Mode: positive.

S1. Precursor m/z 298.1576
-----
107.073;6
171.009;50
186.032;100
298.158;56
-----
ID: Candidate ion formulas, none certain: C16H25ClNO2+, score 0.09. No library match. Retention time: 7.6 min.

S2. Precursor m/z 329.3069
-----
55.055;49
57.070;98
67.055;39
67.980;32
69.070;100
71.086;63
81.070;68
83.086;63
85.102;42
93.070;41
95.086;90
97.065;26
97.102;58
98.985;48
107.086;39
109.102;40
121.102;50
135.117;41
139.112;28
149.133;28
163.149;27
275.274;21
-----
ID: Mass differences fit 3 H2O to 275.274. Fragments with one fitting formula: 109.102 C8H13+, 107.086 C8H11+, 97.102 C7H13+, 97.065 C6H9O+, 95.086 C7H11+, 93.070 C7H9+, 85.102 C6H13+, 83.086 C6H11+, 81.070 C6H9+, 71.086 C5H11+, 69.070 C5H9+, 67.055 C5H7+, 57.070 C4H9+, 55.055 C4H7+. No confident formula. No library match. Retention time: 7.7 min.

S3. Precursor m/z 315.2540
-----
55.055;29 (C4H7+)
57.070;37 (C4H9+)
67.054;50 (C5H7+)
69.070;67 (C5H9+)
81.070;82 (C6H9+)
83.086;58 (C6H11+)
93.070;36 (C7H9+)
95.086;86 (C7H11+)
97.065;25 (C6H9O+)
97.101;39 (C7H13+)
107.086;28 (C8H11+)
109.101;61 (C8H13+)
121.101;72
123.117;34 (C9H15+ (C9H20O4 lost))
135.117;58 (C10H15+ (C8H20O4 lost))
139.112;35 (C9H15O+ (C9H20O3 lost))
149.133;37 (C11H17+ (C7H18O4 lost))
203.128;23 (C10H19O4+ (C8H16 lost))
205.196;93 (C15H25+ (C3H10O4 lost))
223.206;74 (C15H27O+ (C3H8O3 lost))
251.201;30 (C16H27O2+ (C2H8O2 lost))
301.238;100 (C17H33O4+ (CH2 lost))
-----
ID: Ion C18H35O4+, likely [M+H]+ of C18H34O4; structure open. Class: Glycerolipids. Retention time: 7.8 min.

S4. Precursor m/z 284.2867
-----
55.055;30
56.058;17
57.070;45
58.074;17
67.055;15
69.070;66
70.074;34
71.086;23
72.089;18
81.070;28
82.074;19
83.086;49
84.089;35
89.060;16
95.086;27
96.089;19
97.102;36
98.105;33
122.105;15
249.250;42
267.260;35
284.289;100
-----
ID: Mass differences fit NH3 to 267.260, H2O + NH3 to 249.250. Fragments with one fitting formula: 83.086 C6H11+, 81.070 C6H9+, 71.086 C5H11+, 69.070 C5H9+, 67.055 C5H7+, 57.070 C4H9+, 55.055 C4H7+. No confident formula. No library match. Retention time: 7.9 min.

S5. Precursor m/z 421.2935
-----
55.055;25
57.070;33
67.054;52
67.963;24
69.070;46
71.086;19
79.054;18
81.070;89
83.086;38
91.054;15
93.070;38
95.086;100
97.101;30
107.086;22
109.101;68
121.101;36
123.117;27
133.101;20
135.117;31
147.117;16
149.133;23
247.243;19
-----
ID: Fragments with one fitting formula: 149.133 C11H17+, 147.117 C11H15+, 135.117 C10H15+, 133.101 C10H13+, 123.117 C9H15+, 109.101 C8H13+, 107.086 C8H11+, 97.101 C7H13+, 95.086 C7H11+, 93.070 C7H9+, 91.054 C7H7+, 83.086 C6H11+, 81.070 C6H9+, 79.054 C6H7+, 71.086 C5H11+, 69.070 C5H9+, 67.054 C5H7+, 57.070 C4H9+, 55.055 C4H7+. Candidate ion formulas, none certain: C25H41O5+, score 0.44. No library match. Retention time: 8.2 min.

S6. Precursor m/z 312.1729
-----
57.070;3
185.024;62 (C8H8ClNO2+•)
200.047;100 (C9H11ClNO2+ (C8H16 lost))
312.173;86 (C17H27ClNO2+ precursor)
-----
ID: Ion formula probably C17H27ClNO2+. Retention time: 8.2 min.
Ranked candidates for C17H26ClNO2 [M+H]+: 2-ethylhexyl 2-chloro-6-propan-2-ylpyridine-4-carboxylate, CCCCC(CC)COC(=O)c1cc(Cl)nc(C(C)C)c1: 0.19 | octyl 2-chloro-6-propan-2-ylpyridine-4-carboxylate, CCCCCCCCOC(=O)c1cc(Cl)nc(C(C)C)c1: 0.14 | 2-ethylhexyl 3-chloro-4-(dimethylamino)benzoate, CCCCC(CC)COC(=O)c1ccc(N(C)C)c(Cl)c1: 0.09 | octan-2-yl 2-chloro-6-propan-2-ylpyridine-4-carboxylate, CCCCCCC(C)OC(=O)c1cc(Cl)nc(C(C)C)c1: 0.05 | something else: 0.53

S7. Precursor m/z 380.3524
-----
55.055;30 (C4H7+)
57.070;100 (C4H9+)
67.054;26 (C5H7+)
69.070;70 (C5H9+)
71.086;85 (C5H11+)
81.070;50 (C6H9+)
83.086;58 (C6H11+)
85.101;49 (C6H13+)
93.070;23 (C7H9+)
95.086;44 (C7H11+)
97.065;21 (C6H9O+)
97.101;46 (C7H13+)
107.086;28 (C8H11+)
109.101;32 (C8H13+)
111.117;22 (C8H15+)
121.101;39
135.117;37 (C10H15+)
139.112;22 (C9H15O+)
149.133;27 (C11H17+)
163.148;23 (C12H19+)
303.305;28 (C22H39+ (C2H7NO2 lost))
321.316;24 (C22H41O+ (C2H5NO lost))
-----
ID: Ion formula probably C24H46NO2+. This ion alone may not settle the call. Retention time: 8.5 min.

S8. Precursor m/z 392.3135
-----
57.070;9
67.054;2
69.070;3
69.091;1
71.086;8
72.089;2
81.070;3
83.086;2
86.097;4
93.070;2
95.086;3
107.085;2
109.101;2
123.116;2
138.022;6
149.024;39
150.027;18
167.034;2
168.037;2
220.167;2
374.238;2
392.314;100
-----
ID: Composition C22H43NNaO3+; not identified further. This ion alone may not settle the call. Retention time: 8.7 min.

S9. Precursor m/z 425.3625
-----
55.055;29 (C4H7+)
57.070;42 (C4H9+)
67.054;49 (C5H7+)
69.070;48 (C5H9+)
71.086;52 (C5H11+)
79.054;22 (C6H7+)
81.070;100 (C6H9+)
83.086;38 (C6H11+)
85.101;23 (C6H13+)
93.070;38 (C7H9+)
95.086;90 (C7H11+)
97.101;32 (C7H13+)
107.086;32 (C8H11+)
109.101;52 (C8H13+)
121.101;44
123.117;32 (C9H15+)
135.117;35 (C10H15+)
149.133;21 (C11H17+)
155.070;30 (C8H11O3+)
361.310;88 (C24H41O2+ (C2H8O2 lost))
375.328;21 (C25H43O2+ (CH6O2 lost))
389.341;24 (C26H45O2+ (2 H2O lost))
-----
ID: Ion C26H49O4+, likely [M+H]+ of C26H48O4; structure open. Retention time: 8.8 min.

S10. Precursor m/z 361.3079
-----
55.055;3 (C4H7+)
57.070;4 (C4H9+)
67.054;7 (C5H7+)
69.070;5 (C5H9+)
79.054;4 (C6H7+)
81.070;12 (C6H9+)
83.086;4 (C6H11+)
93.070;8 (C7H9+)
95.086;13 (C7H11+)
97.101;3 (C7H13+)
105.070;4 (C8H9+)
107.086;6 (C8H11+)
109.101;7 (C8H13+)
119.086;2 (C9H11+)
121.101;8
123.117;5 (C9H15+)
133.101;3 (C10H13+)
135.117;5 (C10H15+)
149.133;4 (C11H17+)
163.148;3 (C12H19+ (C12H22O2 lost))
333.315;3 (C23H41O+ (CO lost))
361.309;100 (C24H41O2+ precursor)
-----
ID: Tentatively the lipid FA 24:3;O (C24H42O3, [M+H-H2O]+). Retention time: 8.9 min.

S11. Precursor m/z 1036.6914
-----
72.081;9 (C4H10N+)
84.044;19 (C4H6NO+)
86.096;100 (C5H12N+)
102.055;14 (C4H8NO2+)
130.050;5 (C5H8NO3+)
154.159;5 (C10H20N+)
170.117;4
183.113;5 (C9H15N2O2+)
199.180;20 (C11H23N2O+)
201.123;13 (C9H17N2O3+)
227.175;21 (C12H23N2O2+)
229.118;11 (C10H17N2O4+)
231.170;6 (C11H23N2O3+)
269.186;4 (C14H25N2O3+)
342.203;17
352.248;13
370.259;13
455.286;16
465.332;7
483.342;9
596.427;5
685.450;10
-----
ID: [M+H]+ of C53H93N7O13; a weak lead is Pumilacidin B, CC(C)CCCCCCCCCC1CC(=O)NC(CCC(=O)O)C(=O)NC(CC(C)C)C(=O)NC(CC(C)C)C(=O)NC(CC(C)C)C(=O)NC(CC(=O)O)C(=O)NC(CC(C)C)C(=O)NC(C(C)C)C(=O)O1 or something close to it. Class: Peptidomimetics. Retention time: 9.0 min.

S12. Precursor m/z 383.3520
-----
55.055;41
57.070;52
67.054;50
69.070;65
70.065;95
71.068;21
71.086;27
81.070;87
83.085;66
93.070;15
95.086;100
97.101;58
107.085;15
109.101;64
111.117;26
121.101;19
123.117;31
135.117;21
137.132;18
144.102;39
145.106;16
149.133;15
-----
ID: Fragments with one fitting formula: 149.133 C11H17+, 144.102 C7H14NO2+, 137.132 C10H17+, 135.117 C10H15+, 123.117 C9H15+, 111.117 C8H15+, 109.101 C8H13+, 107.085 C8H11+, 97.101 C7H13+, 95.086 C7H11+, 93.070 C7H9+, 83.085 C6H11+, 81.070 C6H9+, 71.086 C5H11+, 70.065 C4H8N+, 69.070 C5H9+, 67.054 C5H7+, 57.070 C4H9+, 55.055 C4H7+. No confident formula. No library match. Retention time: 9.0 min.

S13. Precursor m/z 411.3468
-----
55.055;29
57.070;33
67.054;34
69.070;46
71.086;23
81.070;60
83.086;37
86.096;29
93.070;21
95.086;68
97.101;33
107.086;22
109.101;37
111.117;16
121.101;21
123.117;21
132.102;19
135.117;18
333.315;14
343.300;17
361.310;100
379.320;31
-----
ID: Mass differences fit CH4O to 379.320. Fragments with one fitting formula: 135.117 C10H15+, 123.117 C9H15+, 111.117 C8H15+, 109.101 C8H13+, 107.086 C8H11+, 97.101 C7H13+, 95.086 C7H11+, 93.070 C7H9+, 86.096 C5H12N+, 83.086 C6H11+, 81.070 C6H9+, 71.086 C5H11+, 69.070 C5H9+, 67.054 C5H7+, 57.070 C4H9+, 55.055 C4H7+. No confident formula. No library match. Retention time: 9.0 min.

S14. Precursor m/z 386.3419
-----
55.055;4 (C4H7+)
69.070;6 (C5H9+)
83.086;4 (C6H11+)
95.086;3
97.101;3
105.070;100 (C8H9+)
122.096;52 (C8H12N+)
386.342;40 (C26H44NO+ precursor)
-----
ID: Tentatively the lipid FA 18:1 amide of phenethylamine (C26H43NO, [M+H]+). Retention time: 9.0 min.

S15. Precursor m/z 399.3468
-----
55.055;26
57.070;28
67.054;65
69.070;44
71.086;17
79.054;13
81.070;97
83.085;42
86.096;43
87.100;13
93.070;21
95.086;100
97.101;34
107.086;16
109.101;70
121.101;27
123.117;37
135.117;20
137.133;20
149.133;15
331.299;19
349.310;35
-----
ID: Fragments with one fitting formula: 149.133 C11H17+, 137.133 C10H17+, 135.117 C10H15+, 123.117 C9H15+, 109.101 C8H13+, 107.086 C8H11+, 97.101 C7H13+, 95.086 C7H11+, 93.070 C7H9+, 86.096 C5H12N+, 83.085 C6H11+, 81.070 C6H9+, 79.054 C6H7+, 71.086 C5H11+, 69.070 C5H9+, 67.054 C5H7+, 57.070 C4H9+, 55.055 C4H7+. No confident formula. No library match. Retention time: 9.2 min.

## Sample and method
Source given for the study: community of bacterial strains
MS platform: Q Exactive Plus
Sample metadata: extract: ethyl acetate; setting: sponge outer cup; medium: marine broth; material: bacterial culture ethyl acetate extract; method: Q Exactive Plus, C18, positive mode
Project: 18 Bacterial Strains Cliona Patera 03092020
